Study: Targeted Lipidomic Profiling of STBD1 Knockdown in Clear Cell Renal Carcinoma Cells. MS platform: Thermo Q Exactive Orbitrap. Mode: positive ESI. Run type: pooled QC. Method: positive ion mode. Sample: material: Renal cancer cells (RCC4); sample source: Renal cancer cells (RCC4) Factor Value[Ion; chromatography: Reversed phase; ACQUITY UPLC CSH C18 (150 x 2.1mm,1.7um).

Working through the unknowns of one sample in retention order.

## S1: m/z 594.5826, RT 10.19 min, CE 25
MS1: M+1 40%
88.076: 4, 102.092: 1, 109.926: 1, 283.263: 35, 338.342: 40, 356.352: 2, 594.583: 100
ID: Composition C38H76NO3+; not identified further.

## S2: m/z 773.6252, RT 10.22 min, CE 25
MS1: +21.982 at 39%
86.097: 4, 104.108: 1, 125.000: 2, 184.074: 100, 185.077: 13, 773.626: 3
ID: Likely the lipid PC O-36:2 (C44H86NO7P, [M+H]+). What was isolated is the M+1 isotope of that ion.

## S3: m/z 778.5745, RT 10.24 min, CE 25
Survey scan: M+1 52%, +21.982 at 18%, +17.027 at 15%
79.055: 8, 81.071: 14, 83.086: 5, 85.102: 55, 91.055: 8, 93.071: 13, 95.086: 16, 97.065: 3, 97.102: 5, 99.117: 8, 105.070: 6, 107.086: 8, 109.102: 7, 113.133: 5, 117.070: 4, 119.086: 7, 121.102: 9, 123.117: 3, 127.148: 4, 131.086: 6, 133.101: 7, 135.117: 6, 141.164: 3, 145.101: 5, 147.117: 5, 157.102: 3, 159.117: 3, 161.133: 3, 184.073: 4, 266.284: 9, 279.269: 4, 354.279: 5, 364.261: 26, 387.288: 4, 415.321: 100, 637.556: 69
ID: Composition C45H81NO7P+; not identified further.

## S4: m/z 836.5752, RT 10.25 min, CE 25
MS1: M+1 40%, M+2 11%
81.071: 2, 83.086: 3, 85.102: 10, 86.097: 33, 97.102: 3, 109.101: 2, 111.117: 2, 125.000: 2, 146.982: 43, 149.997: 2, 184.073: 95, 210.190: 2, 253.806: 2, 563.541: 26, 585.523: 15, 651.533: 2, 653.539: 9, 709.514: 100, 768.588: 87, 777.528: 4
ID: By mass alone: 86.097 C5H12N+, 85.102 C6H13+.

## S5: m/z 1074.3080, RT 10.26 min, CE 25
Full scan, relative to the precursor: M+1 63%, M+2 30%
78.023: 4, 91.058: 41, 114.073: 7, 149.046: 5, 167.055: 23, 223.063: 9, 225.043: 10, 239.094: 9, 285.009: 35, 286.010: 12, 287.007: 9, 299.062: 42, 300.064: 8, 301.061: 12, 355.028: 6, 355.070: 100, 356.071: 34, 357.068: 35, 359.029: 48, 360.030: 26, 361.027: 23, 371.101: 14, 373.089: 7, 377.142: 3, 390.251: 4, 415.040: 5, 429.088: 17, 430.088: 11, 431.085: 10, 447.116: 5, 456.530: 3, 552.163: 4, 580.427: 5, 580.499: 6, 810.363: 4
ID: Reads as siloxane background ion.

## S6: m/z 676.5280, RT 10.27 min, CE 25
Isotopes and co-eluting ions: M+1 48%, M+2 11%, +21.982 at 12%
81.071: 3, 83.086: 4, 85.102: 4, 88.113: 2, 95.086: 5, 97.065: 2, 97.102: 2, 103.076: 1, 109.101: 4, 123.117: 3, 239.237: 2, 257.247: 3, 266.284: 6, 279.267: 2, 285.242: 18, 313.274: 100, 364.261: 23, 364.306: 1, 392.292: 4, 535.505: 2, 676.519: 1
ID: Composition C37H75NO7P+; not identified further.

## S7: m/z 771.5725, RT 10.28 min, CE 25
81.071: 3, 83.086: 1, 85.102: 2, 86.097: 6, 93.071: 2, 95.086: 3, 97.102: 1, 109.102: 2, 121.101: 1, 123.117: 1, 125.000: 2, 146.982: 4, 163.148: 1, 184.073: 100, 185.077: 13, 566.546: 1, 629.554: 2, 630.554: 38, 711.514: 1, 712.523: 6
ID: Ion formula probably C43H81NO8P+. What was isolated is the M+1 isotope of that ion. The spectrum may be mixed.

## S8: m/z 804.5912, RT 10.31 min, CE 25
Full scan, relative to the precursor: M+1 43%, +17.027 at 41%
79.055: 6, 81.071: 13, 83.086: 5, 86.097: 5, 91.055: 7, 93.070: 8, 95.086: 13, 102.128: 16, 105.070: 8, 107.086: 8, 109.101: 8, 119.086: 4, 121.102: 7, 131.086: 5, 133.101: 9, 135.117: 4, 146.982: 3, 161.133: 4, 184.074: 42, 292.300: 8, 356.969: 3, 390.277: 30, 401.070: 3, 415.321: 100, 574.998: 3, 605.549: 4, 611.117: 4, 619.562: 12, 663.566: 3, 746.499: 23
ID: Composition C47H83NO7P+; not identified further.
Annotated peaks: 79.055 C6H7+; 81.071 C6H9+; 83.086 C6H11+; 86.097 C5H12N+; 91.055 C7H7+; 93.070 C7H9+; 95.086 C7H11+; 102.128 C6H16N+; 105.070 C8H9+; 107.086 C8H11+; 109.101 C8H13+; 121.102 C9H13+; 131.086 C10H11+; 133.101 C10H13+; 135.117 C10H15+; 184.074 C5H15NO4P+; 390.277 C20H41NO4P+
